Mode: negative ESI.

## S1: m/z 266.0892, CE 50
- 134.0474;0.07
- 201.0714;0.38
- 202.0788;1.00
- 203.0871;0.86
Ion formula probably C10H12N5O4-. Some main peaks are unassigned, so the spectrum may be mixed. Eluted at 407 s.

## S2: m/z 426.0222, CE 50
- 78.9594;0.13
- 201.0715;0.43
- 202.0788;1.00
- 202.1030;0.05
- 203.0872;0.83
Tentative formulas, best first: C17H18BrClN3O3- 0.22. Eluted at 407 s.

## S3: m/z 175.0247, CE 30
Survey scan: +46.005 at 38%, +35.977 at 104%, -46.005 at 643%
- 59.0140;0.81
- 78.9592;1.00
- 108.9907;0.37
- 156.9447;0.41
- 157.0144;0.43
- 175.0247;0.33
The ion is C6H7O6-. Eluted at 404 s.

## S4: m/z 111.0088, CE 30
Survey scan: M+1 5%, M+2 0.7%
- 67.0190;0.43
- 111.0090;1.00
C5H3O3-; most likely C5H4O3 as [M-H]-. No structure assigned. Eluted at 407 s.
Ranked candidates for C5H4O3 [M-H]-: Citraconic anhydride, CC1=CC(=O)OC1=O (5%); 2-Furoic acid, O=C(O)c1ccco1 (5%); 4-hydroxy-5-methylidenefuran-2-one, C=C1OC(=O)C=C1O (4%); 3-Furoic acid, O=C(O)c1ccoc1 (4%); C=C1C=C(O)C(=O)O1 (in silico) (3%); something else (79%)
Assigned peaks: m/z 67.0190 C4H3O- loss of CO2; m/z 111.0090 C5H3O3- (precursor)

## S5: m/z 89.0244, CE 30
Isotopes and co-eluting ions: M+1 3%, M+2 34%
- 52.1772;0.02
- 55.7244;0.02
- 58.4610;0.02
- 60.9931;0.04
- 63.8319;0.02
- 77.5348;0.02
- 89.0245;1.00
The ion is C3H5O3-. This scan alone may not settle the call. Eluted at 410 s.

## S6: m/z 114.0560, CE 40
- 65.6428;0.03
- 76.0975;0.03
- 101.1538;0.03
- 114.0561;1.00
The ion is C5H8NO2-. This scan alone may not settle the call. Eluted at 408 s.

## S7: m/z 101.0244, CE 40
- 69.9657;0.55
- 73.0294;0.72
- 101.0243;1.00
The ion is C4H5O3-. This scan alone may not settle the call. The spectrum may be mixed. Eluted at 408 s.
Assigned peaks: m/z 73.0294 C3H5O2- loss of CO; m/z 101.0243 C4H5O3- (precursor)

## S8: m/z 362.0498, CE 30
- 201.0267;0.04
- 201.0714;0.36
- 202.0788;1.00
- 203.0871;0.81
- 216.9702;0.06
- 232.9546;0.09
Tentative formulas, best first: C20H12NO4S- 0.08. Eluted at 402 s.

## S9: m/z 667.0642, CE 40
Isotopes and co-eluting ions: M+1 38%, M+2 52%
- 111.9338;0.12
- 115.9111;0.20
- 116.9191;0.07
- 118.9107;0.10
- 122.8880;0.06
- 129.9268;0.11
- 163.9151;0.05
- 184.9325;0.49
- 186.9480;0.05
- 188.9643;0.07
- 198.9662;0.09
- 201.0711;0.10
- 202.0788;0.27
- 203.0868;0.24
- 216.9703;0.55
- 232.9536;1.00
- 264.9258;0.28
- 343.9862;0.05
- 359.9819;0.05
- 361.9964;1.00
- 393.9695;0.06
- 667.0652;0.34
Reads as inorganic or metal-containing ion. Eluted at 398 s.

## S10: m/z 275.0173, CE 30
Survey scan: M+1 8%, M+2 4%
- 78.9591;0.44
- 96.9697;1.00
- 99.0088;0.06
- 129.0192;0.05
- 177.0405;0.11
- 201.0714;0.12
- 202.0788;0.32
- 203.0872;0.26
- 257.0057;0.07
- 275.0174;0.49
[M-H]- of C6H13O10P; best candidate, uncertain: 6-phosphogluconic acid, O=C(O)C(O)C(O)C(O)C(O)COP(=O)(O)O. Eluted at 400 s.
Ranked candidates for C6H13O10P [M-H]-: 6-phosphogluconic acid, O=C(O)C(O)C(O)C(O)C(O)COP(=O)(O)O (66%); O=CC(O)C(O)C(O)C(O)C(O)OP(=O)(O)O (3%); something else (31%)
Assigned peaks: m/z 78.9591 O3P-; m/z 96.9697 H2O4P-; m/z 99.0088 C4H3O3-; m/z 129.0192 C5H5O4-; m/z 177.0405 C6H9O6- loss of H3PO4; m/z 275.0174 C6H12O10P- (precursor)

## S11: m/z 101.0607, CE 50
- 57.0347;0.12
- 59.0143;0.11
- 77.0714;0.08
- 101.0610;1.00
C5H9O2-; most likely C5H10O2 as [M-H]-. No structure assigned. The spectrum may be mixed. Eluted at 406 s.
Ranked candidates for C5H10O2 [M-H]-: 1,2-dimethylcyclopropane-1,2-diol, CC1(O)CC1(C)O (28%); pent-3-ene-2,3-diol, CC=C(O)C(C)O (5%); something else (67%)
Assigned peaks: m/z 57.0347 C3H5O- loss of C2H4O; m/z 59.0143 C2H3O2- loss of C3H6; m/z 101.0610 C5H9O2- (precursor)

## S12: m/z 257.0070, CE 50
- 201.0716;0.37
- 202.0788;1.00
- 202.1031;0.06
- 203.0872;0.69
The ion is C6H10O9P-. This ion alone may not settle the call. Some main peaks are unassigned, so the spectrum may be mixed. Eluted at 406 s.

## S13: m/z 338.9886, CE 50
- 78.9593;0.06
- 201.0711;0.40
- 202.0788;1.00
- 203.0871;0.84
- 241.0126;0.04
Ion formula probably C6H13O12P2-. Some main peaks are unassigned, so the spectrum may be mixed. Eluted at 404 s.

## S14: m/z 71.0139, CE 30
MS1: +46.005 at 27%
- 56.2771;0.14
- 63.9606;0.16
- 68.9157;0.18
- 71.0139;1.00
The ion is C3H3O2-. This scan alone may not settle the call. Eluted at 410 s.

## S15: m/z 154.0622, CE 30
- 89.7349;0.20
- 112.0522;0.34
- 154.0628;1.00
The ion is C6H8N3O2-. This scan alone may not settle the call. Eluted at 402 s.
Assigned peaks: m/z 112.0522 C4H6N3O- loss of C2H2O; m/z 154.0628 C6H8N3O2- (precursor)

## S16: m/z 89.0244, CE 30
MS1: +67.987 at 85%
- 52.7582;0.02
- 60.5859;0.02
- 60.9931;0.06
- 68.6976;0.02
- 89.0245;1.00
The ion is C3H5O3-. This scan alone may not settle the call. Eluted at 394 s.

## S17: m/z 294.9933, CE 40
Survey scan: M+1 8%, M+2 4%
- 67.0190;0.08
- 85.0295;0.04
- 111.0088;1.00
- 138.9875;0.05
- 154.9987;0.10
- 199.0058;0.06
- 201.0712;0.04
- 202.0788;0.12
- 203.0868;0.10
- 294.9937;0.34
By mass alone: 111.0088 C5H3O3-, 67.0190 C4H3O-. Eluted at 393 s.

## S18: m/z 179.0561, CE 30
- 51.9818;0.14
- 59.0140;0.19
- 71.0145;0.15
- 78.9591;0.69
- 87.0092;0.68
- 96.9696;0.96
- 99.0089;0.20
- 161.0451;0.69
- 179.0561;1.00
The ion is C6H11O6-. Eluted at 408 s.
Assigned peaks: m/z 59.0140 C2H3O2-; m/z 71.0145 C3H3O2-; m/z 87.0092 C3H3O3- loss of C3H8O3; m/z 99.0089 C4H3O3- loss of C2H8O3; m/z 161.0451 C6H9O5- loss of H2O; m/z 179.0561 C6H11O6- (precursor)

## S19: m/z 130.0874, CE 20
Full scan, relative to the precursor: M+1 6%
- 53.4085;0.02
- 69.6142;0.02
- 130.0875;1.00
The ion is C6H12NO2-. This scan alone may not settle the call. Eluted at 413 s.

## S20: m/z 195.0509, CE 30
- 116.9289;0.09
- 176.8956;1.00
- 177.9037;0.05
Ion formula probably C6H11O7-. Eluted at 412 s.

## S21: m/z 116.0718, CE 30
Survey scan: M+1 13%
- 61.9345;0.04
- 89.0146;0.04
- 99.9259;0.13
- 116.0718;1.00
Ion formula probably C5H10NO2-. Eluted at 409 s.

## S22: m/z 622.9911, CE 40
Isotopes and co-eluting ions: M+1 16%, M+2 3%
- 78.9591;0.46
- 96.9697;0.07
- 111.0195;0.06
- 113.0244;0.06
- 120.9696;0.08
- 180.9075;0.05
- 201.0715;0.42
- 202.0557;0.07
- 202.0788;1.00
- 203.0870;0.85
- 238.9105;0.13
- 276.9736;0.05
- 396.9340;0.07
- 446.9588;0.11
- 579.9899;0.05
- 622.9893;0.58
Mass differences fit C6H8O6 to 446.9588. By mass alone: 113.0244 C5H5O3-. Eluted at 410 s.

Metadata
Instrument: Thermo Orbitrap Exploris 120
Run details: run type: pooled QC; material: Tumor cells; chromatography: HILIC; Atlantis Premier BEH Z-HILIC Column (2.1 × 100 mm, 1.7 μm)
Dataset: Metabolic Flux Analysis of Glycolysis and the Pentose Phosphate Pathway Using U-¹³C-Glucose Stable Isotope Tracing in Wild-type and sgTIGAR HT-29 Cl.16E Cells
